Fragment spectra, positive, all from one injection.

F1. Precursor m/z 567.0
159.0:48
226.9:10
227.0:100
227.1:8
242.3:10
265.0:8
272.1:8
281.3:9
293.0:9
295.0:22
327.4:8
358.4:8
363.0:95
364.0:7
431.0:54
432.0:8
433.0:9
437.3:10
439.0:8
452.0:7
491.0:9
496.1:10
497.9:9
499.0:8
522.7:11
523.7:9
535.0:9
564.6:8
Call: Reads as inorganic or metal-containing ion. This scan alone may not settle the call. Observed at 11.2 min.

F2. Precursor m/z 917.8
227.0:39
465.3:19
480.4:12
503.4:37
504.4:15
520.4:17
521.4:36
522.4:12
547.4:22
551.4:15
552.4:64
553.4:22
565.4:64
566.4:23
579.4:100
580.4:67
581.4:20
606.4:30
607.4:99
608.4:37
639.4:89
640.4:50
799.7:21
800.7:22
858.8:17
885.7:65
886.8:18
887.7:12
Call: Best ion formula, uncertain: C58H100NaO6+. What was isolated is the M+2 isotope of that ion. Observed at 11.3 min.

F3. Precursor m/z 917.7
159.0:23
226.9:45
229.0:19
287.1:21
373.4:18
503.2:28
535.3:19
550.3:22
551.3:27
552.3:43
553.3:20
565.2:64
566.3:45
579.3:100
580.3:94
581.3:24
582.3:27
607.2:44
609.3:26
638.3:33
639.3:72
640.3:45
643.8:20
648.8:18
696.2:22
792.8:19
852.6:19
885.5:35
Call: Best ion formula, uncertain: C58H102NaO6+. Another ion of the same compound would help confirm this. Observed at 10.9 min.

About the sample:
Organism or sample type: Cyanobacteria
Mass spectrometer: maXis
Preparation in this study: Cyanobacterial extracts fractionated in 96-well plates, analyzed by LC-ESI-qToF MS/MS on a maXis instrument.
This injection: method: LC-ESI-qToF MS/MS, maXis
Title: Cyanobacteria
